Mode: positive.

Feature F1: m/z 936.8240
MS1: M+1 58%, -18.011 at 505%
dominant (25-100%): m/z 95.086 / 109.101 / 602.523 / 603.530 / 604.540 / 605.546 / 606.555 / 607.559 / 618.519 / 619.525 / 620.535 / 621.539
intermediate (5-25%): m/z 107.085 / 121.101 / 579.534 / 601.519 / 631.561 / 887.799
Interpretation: Tentative composition C57H110NO8+. Eluted at 11.1 min. CE 35.

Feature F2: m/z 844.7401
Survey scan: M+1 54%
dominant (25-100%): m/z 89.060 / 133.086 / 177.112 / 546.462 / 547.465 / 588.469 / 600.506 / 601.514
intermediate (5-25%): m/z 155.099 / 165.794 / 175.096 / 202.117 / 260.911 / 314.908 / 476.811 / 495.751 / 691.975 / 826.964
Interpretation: C53H98NO6+; most likely C53H94O6 as [M+NH4]+. No structure assigned. Eluted at 11.1 min. CE 35.

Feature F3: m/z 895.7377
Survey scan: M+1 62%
dominant (25-100%): m/z 95.085 [C7H11+] / 109.101 [C8H13+] / 319.225 [C18H32NaO3+] / 320.228 / 468.378 / 578.523 / 579.530 [C35H72NaO4+] / 613.481 / 614.486 [C37H67NaO5+•] / 615.493 / 640.500 / 641.508
intermediate (5-25%): m/z 321.240 [C18H34NaO3+] / 440.345 / 467.375 [C28H51O5+] / 494.394 / 550.492 / 577.516 [C35H70NaO4+]
Interpretation: Tentative composition C55H100NaO7+. Estimated probability 0.85. Eluted at 11.2 min. CE 35.

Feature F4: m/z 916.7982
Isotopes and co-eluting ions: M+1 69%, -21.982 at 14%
dominant (25-100%): m/z 601.521 [C39H69O4+] / 603.536 [C39H71O4+] / 617.515 [C39H69O5+]
intermediate (5-25%): m/z 93.070 [C7H9+] / 95.085 [C7H11+] / 97.101 [C7H13+] / 109.101 [C8H13+] / 121.101 [C9H13+] / 135.117 [C10H15+] / 149.132 [C11H17+] / 233.227 [C17H29+] / 265.253 [C18H33O+] / 279.232 [C18H31O2+] / 339.290 [C21H39O3+] / 599.505 [C39H67O4+] / 605.553 [C39H73O4+] / 615.500 [C39H67O5+] / 619.531 [C39H71O5+]
Interpretation: Tentative composition C57H106NO7+. Eluted at 11.1 min. CE 35.

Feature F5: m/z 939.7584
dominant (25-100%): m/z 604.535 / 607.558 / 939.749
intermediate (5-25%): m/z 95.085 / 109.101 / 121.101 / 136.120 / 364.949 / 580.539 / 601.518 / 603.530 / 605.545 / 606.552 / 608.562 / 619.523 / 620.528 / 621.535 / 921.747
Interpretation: Losses from the precursor: H2O to 921.747. Small ions: 121.101 C9H13+, 109.101 C8H13+, 95.085 C7H11+. Formula: undetermined. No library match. Eluted at 11.1 min. CE 35.

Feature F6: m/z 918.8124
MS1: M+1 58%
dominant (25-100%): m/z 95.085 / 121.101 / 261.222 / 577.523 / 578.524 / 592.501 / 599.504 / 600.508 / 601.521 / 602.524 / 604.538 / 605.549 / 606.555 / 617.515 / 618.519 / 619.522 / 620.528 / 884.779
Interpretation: The ion is C57H108NO7+. A better scan would help confirm this. Eluted at 11.1 min. CE 35.

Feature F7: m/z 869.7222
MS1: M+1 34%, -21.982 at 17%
dominant (25-100%): m/z 869.722 [C53H98NaO7+ precursor]
intermediate (5-25%): m/z 613.482 [C37H66NaO5+]
minor (0-5%): m/z 95.086 [C7H11+] / 205.063 / 293.209 [C16H30NaO3+] / 319.225 [C18H32NaO3+] / 321.241 / 439.412 / 452.477 / 578.524 / 587.464 [C35H64NaO5+] / 641.515
Interpretation: Tentative composition C53H98NaO7+. Eluted at 11.1 min. CE 35.

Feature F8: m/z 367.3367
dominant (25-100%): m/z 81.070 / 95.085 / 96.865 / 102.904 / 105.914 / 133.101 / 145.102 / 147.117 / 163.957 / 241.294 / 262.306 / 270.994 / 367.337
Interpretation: [M+H-2H2O]+ of C27H46O2; a weak lead is 7alpha-Hydroxycholesterol, CC(C)CCCC(C)C1CCC2C3C(O)C=C4CC(O)CCC4(C)C3CCC12C or something close to it. Eluted at 11.1 min. CE 35.

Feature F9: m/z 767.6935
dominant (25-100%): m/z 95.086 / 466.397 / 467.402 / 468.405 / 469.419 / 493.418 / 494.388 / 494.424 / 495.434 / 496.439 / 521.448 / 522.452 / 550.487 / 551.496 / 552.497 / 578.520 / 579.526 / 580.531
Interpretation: Small ions: 95.086 C7H11+. Formula: undetermined. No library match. Eluted at 11.1 min. CE 35.

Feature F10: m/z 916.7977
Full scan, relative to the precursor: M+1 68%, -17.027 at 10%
dominant (25-100%): m/z 601.520 [C39H69O4+] / 603.536 [C39H71O4+] / 617.515 [C39H69O5+]
intermediate (5-25%): m/z 93.070 [C7H9+] / 95.085 [C7H11+] / 107.085 [C8H11+] / 109.101 [C8H13+] / 121.101 [C9H13+] / 135.117 [C10H15+] / 149.133 [C11H17+] / 153.127 [C10H17O+] / 233.227 [C17H29+] / 279.233 [C18H31O2+] / 339.290 [C21H39O3+] / 599.504 [C39H67O4+] / 615.500 [C39H67O5+] / 619.530 [C39H71O5+]
minor (0-5%): m/z 261.222 [C18H29O+]
Interpretation: Tentative composition C57H106NO7+. Eluted at 11.1 min. CE 35.

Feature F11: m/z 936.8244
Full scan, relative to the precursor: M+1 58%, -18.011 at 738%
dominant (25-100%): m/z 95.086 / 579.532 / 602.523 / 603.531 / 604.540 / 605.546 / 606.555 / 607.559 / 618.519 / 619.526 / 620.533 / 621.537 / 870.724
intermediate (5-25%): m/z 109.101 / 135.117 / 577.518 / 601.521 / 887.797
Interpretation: Tentative composition C57H110NO8+. Eluted at 11.1 min. CE 35.

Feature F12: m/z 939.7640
dominant (25-100%): m/z 921.752 [C57H102NaO7+] / 939.752 [C57H104NaO8+ precursor]
intermediate (5-25%): m/z 604.535 / 605.547 [C37H74NaO4+] / 606.549 / 607.560 / 608.562 / 619.528 / 620.529 / 657.507 / 769.635 / 799.643 / 809.630 [C49H86NaO7+] / 871.720
minor (0-5%): m/z 95.086 [C7H11+] / 133.101 / 602.527 / 621.385
Interpretation: Tentative composition C57H104NaO8+. The spectrum may be mixed. Eluted at 11.1 min. CE 35.

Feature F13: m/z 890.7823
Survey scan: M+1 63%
dominant (25-100%): m/z 573.489 [C37H65O4+] / 575.504 [C37H67O4+] / 577.520 [C37H69O4+] / 591.500 [C37H67O5+] / 617.515 [C39H69O5+]
intermediate (5-25%): m/z 93.070 [C7H9+] / 95.085 [C7H11+] / 107.085 [C8H11+] / 109.101 [C8H13+] / 121.101 [C9H13+] / 135.117 [C10H15+] / 261.222 [C18H29O+] / 279.232 [C18H31O2+] / 339.290 [C21H39O3+] / 599.505 / 603.536 [C39H71O4+] / 619.532 [C39H71O5+] / 855.745 [C55H99O6+]
Interpretation: C55H104NO7+; most likely C55H100O7 as [M+NH4]+. No structure assigned. Estimated probability 0.98. Eluted at 11.1 min. CE 35.

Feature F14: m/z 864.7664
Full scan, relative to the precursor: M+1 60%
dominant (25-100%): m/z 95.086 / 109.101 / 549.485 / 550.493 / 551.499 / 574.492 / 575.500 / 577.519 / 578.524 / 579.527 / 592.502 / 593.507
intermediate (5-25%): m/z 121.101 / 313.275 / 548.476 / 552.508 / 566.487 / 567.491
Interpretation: Tentative composition C53H102NO7+. Eluted at 11.1 min. CE 35.

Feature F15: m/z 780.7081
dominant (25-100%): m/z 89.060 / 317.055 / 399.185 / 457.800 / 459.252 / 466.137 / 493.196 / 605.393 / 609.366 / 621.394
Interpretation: Tentative composition C48H94NO6+. A better scan would help confirm this. Some main peaks are unassigned, so the spectrum may be mixed. Eluted at 11.1 min. CE 35.

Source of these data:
Source: Homo sapiens
MS platform: Obitrap ID-X Tribrid
Run details: material: tibial bone; clinical group: deceased body donor; decomposition stage: Fresh; time: 2-10 days (fresh, pre-placement); method: reversed-phase C18, positive ESI, lipidomics
Project: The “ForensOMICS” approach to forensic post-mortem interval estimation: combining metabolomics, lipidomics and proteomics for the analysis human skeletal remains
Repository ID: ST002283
